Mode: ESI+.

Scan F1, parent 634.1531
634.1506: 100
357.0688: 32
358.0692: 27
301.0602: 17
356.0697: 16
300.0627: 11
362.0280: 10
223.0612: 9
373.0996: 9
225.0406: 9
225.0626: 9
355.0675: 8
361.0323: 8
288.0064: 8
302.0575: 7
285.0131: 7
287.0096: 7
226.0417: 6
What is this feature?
Candidate ion formulas, none certain: C30H29NNaO13+, score 0.50. The first would be C30H29NO13 as [M+Na]+. If C30H29NNaO13+: peaks explained: 362.0280 C17H9NNaO7+, 361.0323 C18H10NaO7+, 358.0692 C19H13NNaO5+, 357.0688 C11H17O13+, 355.0675 C15H15O10+, 225.0406 C10H9O6+, 223.0612 C11H11O5+. Observed at 555 s.

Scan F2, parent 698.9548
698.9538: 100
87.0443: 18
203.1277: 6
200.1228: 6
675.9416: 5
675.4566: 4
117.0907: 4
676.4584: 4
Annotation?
Likely siloxane background ion. A better scan would help confirm this. Observed at 581 s.

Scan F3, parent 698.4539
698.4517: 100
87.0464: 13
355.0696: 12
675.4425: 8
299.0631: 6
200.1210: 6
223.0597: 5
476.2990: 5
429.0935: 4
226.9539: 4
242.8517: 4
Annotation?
Likely siloxane background ion. A better scan would help confirm this. Observed at 583 s.

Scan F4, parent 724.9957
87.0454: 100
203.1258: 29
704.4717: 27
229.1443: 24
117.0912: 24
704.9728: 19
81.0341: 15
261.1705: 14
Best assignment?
Low-mass fragments fit 117.0912 C6H13O2+, 81.0341 C5H5O+. Observed at 590 s.

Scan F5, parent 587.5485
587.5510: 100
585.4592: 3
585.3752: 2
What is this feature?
The ion is C36H72N2NaO2+. This ion alone may not settle the call. Observed at 615 s.

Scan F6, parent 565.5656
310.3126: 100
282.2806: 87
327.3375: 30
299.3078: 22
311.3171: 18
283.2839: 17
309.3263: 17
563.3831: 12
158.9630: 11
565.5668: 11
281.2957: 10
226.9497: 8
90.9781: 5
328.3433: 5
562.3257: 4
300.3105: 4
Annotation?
Likely N-[2-(hexadecanoylamino)ethyl]octadecanamide, CCCCCCCCCCCCCCCCCC(=O)NCCNC(=O)CCCCCCCCCCCCCCC or a close isomer (C36H72N2O2, [M+H]+). Observed at 615 s.
Candidates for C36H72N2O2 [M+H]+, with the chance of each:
N-[2-(hexadecanoylamino)ethyl]octadecanamide, CCCCCCCCCCCCCCCCCC(=O)NCCNC(=O)CCCCCCCCCCCCCCC: 0.73
none of these: 0.27
Peaks:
565.5668: C36H73N2O2+ (precursor)
327.3375: C20H43N2O+
310.3126: C20H40NO+
299.3078: C18H39N2O+
282.2806: C18H36NO+
281.2957: C18H37N2+

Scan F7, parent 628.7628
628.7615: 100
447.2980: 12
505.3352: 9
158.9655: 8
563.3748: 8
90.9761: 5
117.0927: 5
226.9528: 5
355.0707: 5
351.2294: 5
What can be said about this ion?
Likely inorganic or metal-containing ion. A better scan would help confirm this. Observed at 659 s.

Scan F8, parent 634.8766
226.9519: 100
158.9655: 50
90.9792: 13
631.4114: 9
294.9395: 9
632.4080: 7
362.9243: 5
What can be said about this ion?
Likely inorganic or metal-containing ion. Observed at 677 s.

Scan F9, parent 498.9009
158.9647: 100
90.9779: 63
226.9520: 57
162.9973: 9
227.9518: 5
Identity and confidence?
Reads as salt cluster ion (C7H3O10F6Na6+). Observed at 685 s.

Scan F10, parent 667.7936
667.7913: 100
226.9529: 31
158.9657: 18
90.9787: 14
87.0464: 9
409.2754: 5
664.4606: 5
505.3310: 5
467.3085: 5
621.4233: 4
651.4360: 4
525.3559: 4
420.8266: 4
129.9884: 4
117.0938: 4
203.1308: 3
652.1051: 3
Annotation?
Likely inorganic or metal-containing ion. A better scan would help confirm this. Observed at 689 s.

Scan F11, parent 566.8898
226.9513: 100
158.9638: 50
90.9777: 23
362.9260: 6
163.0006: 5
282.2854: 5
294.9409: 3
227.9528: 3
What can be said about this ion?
Likely inorganic or metal-containing ion. Observed at 692 s.

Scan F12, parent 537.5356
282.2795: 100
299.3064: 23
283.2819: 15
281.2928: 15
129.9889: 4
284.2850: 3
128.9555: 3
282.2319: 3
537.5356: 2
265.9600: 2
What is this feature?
[M+H]+ of C34H68N2O2; a weak lead is N-[2-(hexadecanoylamino)ethyl]hexadecanamide, CCCCCCCCCCCCCCCC(=O)NCCNC(=O)CCCCCCCCCCCCCCC or something close to it. Observed at 703 s.
Candidates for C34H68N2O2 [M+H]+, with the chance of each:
N-[2-(hexadecanoylamino)ethyl]hexadecanamide, CCCCCCCCCCCCCCCC(=O)NCCNC(=O)CCCCCCCCCCCCCCC: 0.68
none of these: 0.32
Peaks:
537.5356: C34H69N2O2+ (precursor)
299.3064: C18H39N2O+
282.2795: C18H36NO+

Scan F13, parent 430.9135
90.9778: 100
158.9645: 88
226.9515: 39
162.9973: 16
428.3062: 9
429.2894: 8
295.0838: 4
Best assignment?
Reads as salt cluster ion (C6H6O12Na7+). Observed at 707 s.

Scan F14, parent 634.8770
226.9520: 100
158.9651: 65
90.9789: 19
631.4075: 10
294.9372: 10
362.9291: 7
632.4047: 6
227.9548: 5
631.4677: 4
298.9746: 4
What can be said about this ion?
Likely inorganic or metal-containing ion. Observed at 710 s.

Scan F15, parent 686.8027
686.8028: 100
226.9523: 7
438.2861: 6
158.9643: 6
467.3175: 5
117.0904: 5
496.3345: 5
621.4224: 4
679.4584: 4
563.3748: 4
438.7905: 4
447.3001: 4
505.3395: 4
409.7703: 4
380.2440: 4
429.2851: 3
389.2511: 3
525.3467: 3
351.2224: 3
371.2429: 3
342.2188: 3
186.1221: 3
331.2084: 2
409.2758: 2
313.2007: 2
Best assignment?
Likely inorganic or metal-containing ion. A better scan would help confirm this. Observed at 714 s.

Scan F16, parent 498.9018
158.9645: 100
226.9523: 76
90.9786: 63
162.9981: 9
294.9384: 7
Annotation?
Reads as salt cluster ion (C7H3O10F6Na6+). Observed at 716 s.

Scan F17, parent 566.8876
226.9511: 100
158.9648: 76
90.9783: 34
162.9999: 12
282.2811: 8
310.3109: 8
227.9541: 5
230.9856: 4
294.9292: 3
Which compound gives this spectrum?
Likely inorganic or metal-containing ion. Observed at 721 s.

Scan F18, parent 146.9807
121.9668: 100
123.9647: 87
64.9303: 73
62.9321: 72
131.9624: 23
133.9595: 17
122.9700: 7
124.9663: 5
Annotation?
Likely inorganic or metal-containing ion. Observed at 731 s.

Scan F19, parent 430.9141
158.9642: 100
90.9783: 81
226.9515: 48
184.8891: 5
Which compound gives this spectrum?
Reads as salt cluster ion (C6H6O12Na7+). Observed at 733 s.

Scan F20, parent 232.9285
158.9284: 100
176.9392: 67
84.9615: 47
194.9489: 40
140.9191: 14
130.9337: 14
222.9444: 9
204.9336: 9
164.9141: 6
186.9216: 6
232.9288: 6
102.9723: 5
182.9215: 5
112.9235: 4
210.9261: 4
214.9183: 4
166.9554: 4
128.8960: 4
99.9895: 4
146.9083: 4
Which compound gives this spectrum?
Likely inorganic or metal-containing ion. Observed at 738 s.

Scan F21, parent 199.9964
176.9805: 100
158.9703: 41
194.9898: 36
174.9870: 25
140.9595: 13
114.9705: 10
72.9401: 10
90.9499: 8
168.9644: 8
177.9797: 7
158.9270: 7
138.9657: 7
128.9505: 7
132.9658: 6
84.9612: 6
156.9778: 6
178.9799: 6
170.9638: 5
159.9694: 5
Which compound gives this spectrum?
Likely inorganic or metal-containing ion. Observed at 743 s.

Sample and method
Organism or sample type: Mus musculus
Mass spectrometer: maXis
Preparation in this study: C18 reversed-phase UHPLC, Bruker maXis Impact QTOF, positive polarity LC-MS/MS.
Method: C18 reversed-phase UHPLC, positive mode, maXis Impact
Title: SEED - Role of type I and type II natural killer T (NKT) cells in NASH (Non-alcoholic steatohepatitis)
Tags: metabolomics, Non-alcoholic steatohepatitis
